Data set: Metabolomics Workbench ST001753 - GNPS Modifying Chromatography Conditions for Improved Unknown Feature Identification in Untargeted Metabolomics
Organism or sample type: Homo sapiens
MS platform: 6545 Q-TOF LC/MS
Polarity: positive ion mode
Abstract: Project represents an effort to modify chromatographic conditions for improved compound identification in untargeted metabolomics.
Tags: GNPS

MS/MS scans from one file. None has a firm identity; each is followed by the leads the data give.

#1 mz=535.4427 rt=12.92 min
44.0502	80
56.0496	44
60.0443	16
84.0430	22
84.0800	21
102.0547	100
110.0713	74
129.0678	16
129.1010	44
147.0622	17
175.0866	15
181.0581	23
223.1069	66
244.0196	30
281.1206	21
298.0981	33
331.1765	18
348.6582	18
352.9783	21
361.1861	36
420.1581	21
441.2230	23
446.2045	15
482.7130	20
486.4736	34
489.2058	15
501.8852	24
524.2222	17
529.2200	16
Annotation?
By mass alone: 102.0547 C4H8NO2+, 84.0800 C5H10N+, 60.0443 C2H6NO+, 56.0496 C3H6N+, 44.0502 C2H6N+. Often a marker: 84.0800 (lysine or pipecolate immonium); isomers are possible.

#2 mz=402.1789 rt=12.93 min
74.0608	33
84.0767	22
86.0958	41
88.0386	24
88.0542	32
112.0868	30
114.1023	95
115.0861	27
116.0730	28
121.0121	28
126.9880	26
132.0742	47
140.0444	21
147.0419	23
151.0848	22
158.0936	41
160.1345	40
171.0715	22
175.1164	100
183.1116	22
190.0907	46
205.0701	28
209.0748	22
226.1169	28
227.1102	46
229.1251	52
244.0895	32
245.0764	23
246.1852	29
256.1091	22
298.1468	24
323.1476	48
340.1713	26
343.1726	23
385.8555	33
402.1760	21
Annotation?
By mass alone: 140.0444 C5H6N3O2+, 115.0861 C5H11N2O+, 114.1023 C5H12N3+, 112.0868 C5H10N3+, 88.0386 C3H6NO2+, 86.0958 C5H12N+. Often a marker: 86.0958 (leucine or isoleucine immonium); isomers are possible.

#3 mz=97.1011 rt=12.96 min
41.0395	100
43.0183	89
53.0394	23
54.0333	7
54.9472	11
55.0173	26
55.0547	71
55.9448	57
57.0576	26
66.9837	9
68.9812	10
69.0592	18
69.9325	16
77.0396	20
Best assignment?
Losses from the precursor: C3H6 to 55.0547, C4H8 to 41.0395. By mass alone: 55.0547 C4H7+.

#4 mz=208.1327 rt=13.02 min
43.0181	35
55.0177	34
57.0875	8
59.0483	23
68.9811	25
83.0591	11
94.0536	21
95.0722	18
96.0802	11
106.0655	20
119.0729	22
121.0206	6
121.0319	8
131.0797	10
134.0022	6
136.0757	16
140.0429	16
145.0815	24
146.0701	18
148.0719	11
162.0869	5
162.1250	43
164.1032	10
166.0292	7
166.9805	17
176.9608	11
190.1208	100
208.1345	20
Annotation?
Composition C12H18NO2+; not identified further.

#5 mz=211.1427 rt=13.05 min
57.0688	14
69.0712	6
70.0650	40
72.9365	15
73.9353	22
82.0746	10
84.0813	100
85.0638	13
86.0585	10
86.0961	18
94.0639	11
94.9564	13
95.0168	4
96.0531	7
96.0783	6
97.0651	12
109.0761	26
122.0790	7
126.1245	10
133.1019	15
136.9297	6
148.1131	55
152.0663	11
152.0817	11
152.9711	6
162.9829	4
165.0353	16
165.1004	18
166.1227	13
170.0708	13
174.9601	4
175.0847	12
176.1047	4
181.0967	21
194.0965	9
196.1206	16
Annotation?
Ion formula probably C11H19N2O2+. The call may need more than this one scan. Estimated probability 0.63.
Assigned peaks: 70.0650: C4H8N+ (C7H11NO2 lost) | 84.0813: C5H10N+ (C6H9NO2 lost) | 85.0638: C5H9O+ (C6H10N2O lost) | 86.0961: C5H12N+ (C6H7NO2 lost) | 97.0651: C6H9O+ (C5H10N2O lost) | 109.0761: C6H9N2+ (C5H10O2 lost) | 133.1019: C10H13+ (CH6N2O2 lost) | 166.1227: C10H16NO+ (CH3NO lost) | 181.0967: C9H13N2O2+ (C2H6 lost) | 196.1206: C10H16N2O2+•

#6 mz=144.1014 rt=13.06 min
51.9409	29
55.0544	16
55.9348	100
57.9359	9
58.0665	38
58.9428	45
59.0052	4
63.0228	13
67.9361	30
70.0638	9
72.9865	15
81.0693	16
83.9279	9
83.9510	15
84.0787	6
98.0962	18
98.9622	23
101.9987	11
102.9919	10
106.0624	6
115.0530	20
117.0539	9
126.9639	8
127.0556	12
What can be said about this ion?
Composition C7H14NO2+; not identified further. Much of the strong signal is not assigned to this ion.

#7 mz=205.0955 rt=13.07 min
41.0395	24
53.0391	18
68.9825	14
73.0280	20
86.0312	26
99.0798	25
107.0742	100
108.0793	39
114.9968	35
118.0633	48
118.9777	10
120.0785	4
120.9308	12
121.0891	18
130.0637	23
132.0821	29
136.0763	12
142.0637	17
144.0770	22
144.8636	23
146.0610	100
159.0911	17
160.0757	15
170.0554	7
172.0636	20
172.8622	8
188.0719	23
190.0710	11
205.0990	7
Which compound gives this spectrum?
Ion formula probably C11H13N2O2+.

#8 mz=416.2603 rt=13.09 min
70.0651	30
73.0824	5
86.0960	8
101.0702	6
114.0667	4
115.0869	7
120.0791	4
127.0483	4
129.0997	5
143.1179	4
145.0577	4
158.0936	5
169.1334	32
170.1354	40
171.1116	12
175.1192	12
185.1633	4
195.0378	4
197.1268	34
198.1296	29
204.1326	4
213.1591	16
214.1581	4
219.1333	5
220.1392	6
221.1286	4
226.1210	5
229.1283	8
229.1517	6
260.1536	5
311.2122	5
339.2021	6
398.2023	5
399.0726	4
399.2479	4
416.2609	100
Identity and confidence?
By mass alone: 169.1334 C9H17N2O+, 143.1179 C7H15N2O+, 115.0869 C5H11N2O+, 101.0702 C4H9N2O+, 86.0960 C5H12N+, 70.0651 C4H8N+. Often a marker: 86.0960 (leucine or isoleucine immonium), 70.0651 (proline immonium); isomers are possible.

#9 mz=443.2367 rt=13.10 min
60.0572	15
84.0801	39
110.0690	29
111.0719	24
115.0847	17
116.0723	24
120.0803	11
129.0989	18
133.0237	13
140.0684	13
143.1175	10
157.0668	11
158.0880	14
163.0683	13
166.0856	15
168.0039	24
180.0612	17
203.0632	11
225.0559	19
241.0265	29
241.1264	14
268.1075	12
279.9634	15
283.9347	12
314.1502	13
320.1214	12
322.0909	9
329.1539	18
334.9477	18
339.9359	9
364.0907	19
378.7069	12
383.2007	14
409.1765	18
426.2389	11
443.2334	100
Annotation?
By mass alone: 120.0803 C8H10N+, 84.0801 C5H10N+. Often a marker: 120.0803 (phenylalanine immonium), 84.0801 (lysine or pipecolate immonium); isomers are possible.

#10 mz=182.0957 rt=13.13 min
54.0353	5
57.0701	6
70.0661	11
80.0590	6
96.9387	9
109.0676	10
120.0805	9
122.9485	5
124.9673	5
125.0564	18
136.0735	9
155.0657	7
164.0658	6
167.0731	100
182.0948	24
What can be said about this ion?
Ion C13H12N+, likely [M+H]+ of C13H11N; structure open. Estimated probability 0.85.
Assigned peaks: 167.0731: C12H9N+• | 182.0948: C13H12N+ precursor

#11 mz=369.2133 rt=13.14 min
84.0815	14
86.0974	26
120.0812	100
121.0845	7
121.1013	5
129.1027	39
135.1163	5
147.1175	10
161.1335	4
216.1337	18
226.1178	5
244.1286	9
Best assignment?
By mass alone: 135.1163 C10H15+, 129.1027 C6H13N2O+, 121.1013 C9H13+, 120.0812 C8H10N+, 84.0815 C5H10N+. Often a marker: 120.0812 (phenylalanine immonium); isomers are possible.

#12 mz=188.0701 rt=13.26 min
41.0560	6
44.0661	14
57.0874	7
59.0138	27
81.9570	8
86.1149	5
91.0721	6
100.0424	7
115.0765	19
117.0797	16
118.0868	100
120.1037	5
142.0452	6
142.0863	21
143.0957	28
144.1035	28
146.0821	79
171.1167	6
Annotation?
Not annotated.

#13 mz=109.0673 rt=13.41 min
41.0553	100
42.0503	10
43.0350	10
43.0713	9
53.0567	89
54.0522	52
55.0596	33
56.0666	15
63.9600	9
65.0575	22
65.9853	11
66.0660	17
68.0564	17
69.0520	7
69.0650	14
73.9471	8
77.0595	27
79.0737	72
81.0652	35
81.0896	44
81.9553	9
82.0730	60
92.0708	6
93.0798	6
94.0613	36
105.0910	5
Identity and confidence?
Unassigned.

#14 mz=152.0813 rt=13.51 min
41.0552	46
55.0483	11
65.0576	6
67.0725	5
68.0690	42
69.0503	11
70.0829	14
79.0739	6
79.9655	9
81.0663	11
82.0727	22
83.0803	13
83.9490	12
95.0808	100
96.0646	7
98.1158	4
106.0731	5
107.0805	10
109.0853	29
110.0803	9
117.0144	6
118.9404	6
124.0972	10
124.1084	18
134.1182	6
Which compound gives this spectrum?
Ion formula probably C7H10N3O+. Much of the strong signal is not assigned to this ion.

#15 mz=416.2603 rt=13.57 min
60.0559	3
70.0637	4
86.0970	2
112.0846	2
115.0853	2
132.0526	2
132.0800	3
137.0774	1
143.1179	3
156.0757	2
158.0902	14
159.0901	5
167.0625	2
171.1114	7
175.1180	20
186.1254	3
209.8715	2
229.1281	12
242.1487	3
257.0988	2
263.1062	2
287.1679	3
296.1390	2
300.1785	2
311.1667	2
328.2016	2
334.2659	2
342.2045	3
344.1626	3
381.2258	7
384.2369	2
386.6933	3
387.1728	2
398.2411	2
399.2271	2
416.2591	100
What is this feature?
By mass alone: 156.0757 C6H10N3O2+, 143.1179 C7H15N2O+, 132.0800 C9H10N+, 86.0970 C5H12N+.
